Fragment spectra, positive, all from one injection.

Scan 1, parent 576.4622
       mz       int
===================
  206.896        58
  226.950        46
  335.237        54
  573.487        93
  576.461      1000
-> Ion formula probably C35H62NO5+. A better scan would help confirm this. It comes off at 613 s.

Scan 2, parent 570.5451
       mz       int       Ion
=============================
  266.284       290 C18H36N+
  280.301       137 C19H38N+
  284.295       620 C18H38NO+
  285.298       128
  298.312       213 C19H40NO+
  534.524       327 C35H68NO2+
  535.529       150
  552.534      1000 C35H70NO3+
  553.538       477
  570.543        81 C35H72NO4+ (precursor)
-> Tentatively the lipid Cer 35:0;O3 (C35H71NO4, [M+H]+). (p = 0.51). It comes off at 621 s.

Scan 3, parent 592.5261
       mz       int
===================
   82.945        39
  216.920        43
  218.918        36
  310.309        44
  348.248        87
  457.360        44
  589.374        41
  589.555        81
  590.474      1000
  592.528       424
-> Ion formula probably C35H71NNaO4+. This ion alone may not settle the call. Some main peaks are unassigned, so the spectrum may be mixed. It comes off at 622 s.

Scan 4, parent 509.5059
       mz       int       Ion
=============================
  226.219        69
  253.262       140
  254.248       977 C16H32NO+
  255.250       140
  271.277       194
  281.293       157
  282.281      1000 C18H36NO+
  283.282       154
  299.304       152
  509.507        67 C32H65N2O2+ (precursor)
-> [M+H]+ of C32H64N2O2; a weak lead is N-[2-(tetradecanoylamino)ethyl]hexadecanamide, CCCCCCCCCCCCCCCC(=O)NCCNC(=O)CCCCCCCCCCCCC or something close to it. A better scan would help confirm this. (p = 0.66). It comes off at 629 s.
Possible structures for C32H64N2O2 [M+H]+ (probability): N-[2-(tetradecanoylamino)ethyl]hexadecanamide, CCCCCCCCCCCCCCCC(=O)NCCNC(=O)CCCCCCCCCCCCC, p=0.66; other, p=0.34

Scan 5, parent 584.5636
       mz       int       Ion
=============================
  268.266       150
  280.301       398 C19H38N+
  298.311       555 C19H40NO+
  299.315       146
  524.505       157 C33H66NO3+
  548.541       331 C36H70NO2+
  566.551      1000 C36H72NO3+
  567.554       445
  581.365       420
  582.372       343
-> Tentatively the lipid Cer 36:0;O3 (C36H73NO4, [M+H]+). (p = 0.53). It comes off at 635 s.

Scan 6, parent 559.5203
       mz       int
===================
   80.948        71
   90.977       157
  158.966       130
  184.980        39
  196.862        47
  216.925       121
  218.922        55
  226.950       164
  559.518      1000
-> Reads as inorganic or metal-containing ion. (p = 0.80). It comes off at 644 s.

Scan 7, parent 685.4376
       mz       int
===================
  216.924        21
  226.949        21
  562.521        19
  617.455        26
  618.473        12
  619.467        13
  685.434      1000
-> Ion formula C42H63NaO4P+; adduct and structure open. This ion alone may not settle the call. It comes off at 650 s.

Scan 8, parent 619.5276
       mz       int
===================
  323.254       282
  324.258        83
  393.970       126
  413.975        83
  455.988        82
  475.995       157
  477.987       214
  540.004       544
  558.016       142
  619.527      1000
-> Ion formula probably C37H72NaO5+. This ion alone may not settle the call. It comes off at 655 s.

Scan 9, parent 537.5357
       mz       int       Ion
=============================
  281.295       186 C18H37N2+
  282.280      1000 C18H36NO+
  283.283       202
  299.305       210 C18H39N2O+
  300.310        46
-> [M+H]+ of C34H68N2O2; a weak lead is N-[2-(hexadecanoylamino)ethyl]hexadecanamide, CCCCCCCCCCCCCCCC(=O)NCCNC(=O)CCCCCCCCCCCCCCC or something close to it. Likely class: Fatty Acyls. (p = 0.68). It comes off at 680 s.
Possible structures for C34H68N2O2 [M+H]+ (probability): N-[2-(hexadecanoylamino)ethyl]hexadecanamide, CCCCCCCCCCCCCCCC(=O)NCCNC(=O)CCCCCCCCCCCCCCC, p=0.68; other, p=0.32

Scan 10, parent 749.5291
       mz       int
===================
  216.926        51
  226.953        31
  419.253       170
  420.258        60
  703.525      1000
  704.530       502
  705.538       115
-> Mass differences fit CO2 to 705.538, CH2O2 to 703.525. It comes off at 688 s.

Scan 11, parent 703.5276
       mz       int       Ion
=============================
  158.965       131
  216.927        90
  226.950       206
  419.254       329 C21H36N2NaO5+
  420.260        82
  685.514        51 C39H70N2NaO6+
  703.525      1000 C39H72N2NaO7+ (precursor)
-> Ion formula probably C39H72N2NaO7+. A better scan would help confirm this. (p = 0.69). It comes off at 688 s.

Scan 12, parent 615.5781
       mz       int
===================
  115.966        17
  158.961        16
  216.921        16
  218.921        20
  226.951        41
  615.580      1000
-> Reads as inorganic or metal-containing ion. (p = 0.65). It comes off at 696 s.

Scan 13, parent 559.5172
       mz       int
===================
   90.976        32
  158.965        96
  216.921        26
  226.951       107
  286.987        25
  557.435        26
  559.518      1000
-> Reads as inorganic or metal-containing ion. (p = 0.80). It comes off at 712 s.

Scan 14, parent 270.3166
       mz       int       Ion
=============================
  102.128        38 C6H16N+
  150.104        13
  158.189        17
  176.142        16
  184.207        44
  186.222       345 C12H28N+
  189.120        11
  230.139        20
  254.246        21
  270.316      1000 C18H40N+ (precursor)
-> Ion formula C18H40N+; adduct and structure open. Likely class: Organonitrogen compounds. A better scan would help confirm this. (p = 0.98). It comes off at 728 s.

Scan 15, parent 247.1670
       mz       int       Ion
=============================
  107.061       120 C6H7N2+
  124.087      1000 C6H10N3+
  125.089        66
  148.088       223 C8H10N3+
  165.114        93 C8H13N4+
-> Ion formula probably C12H19N6+. (p = 0.74). It comes off at 729 s.

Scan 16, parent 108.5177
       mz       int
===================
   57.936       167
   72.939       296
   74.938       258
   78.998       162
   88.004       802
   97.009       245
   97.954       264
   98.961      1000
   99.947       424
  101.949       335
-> Reads as inorganic or metal-containing ion. (p = 0.80). It comes off at 733 s.

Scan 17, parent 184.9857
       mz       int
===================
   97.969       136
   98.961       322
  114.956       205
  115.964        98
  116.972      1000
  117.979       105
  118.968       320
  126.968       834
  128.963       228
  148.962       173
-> Reads as inorganic or metal-containing ion. (p = 0.80). It comes off at 734 s.

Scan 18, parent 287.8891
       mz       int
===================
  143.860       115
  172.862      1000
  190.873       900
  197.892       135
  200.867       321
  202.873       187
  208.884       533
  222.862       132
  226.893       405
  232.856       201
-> Reads as inorganic or metal-containing ion. (p = 0.80). It comes off at 742 s.

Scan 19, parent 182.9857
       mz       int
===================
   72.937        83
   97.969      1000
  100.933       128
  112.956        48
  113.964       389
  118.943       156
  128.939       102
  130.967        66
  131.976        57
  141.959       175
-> Reads as inorganic or metal-containing ion. (p = 0.80). It comes off at 742 s.

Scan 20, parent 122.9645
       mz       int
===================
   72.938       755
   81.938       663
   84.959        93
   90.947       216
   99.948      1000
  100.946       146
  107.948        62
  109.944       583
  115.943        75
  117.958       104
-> Reads as inorganic or metal-containing ion. (p = 0.80). It comes off at 746 s.

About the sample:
Sample origin: Homo sapiens
MS platform: maXis
Preparation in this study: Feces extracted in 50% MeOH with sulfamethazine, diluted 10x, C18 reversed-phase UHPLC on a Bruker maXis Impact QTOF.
Method: C18 RP-UHPLC, Bruker maXis Impact
Extract: 50% methanol
Treatment: no buffer
Clinical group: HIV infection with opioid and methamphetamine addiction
Material: feces
Title: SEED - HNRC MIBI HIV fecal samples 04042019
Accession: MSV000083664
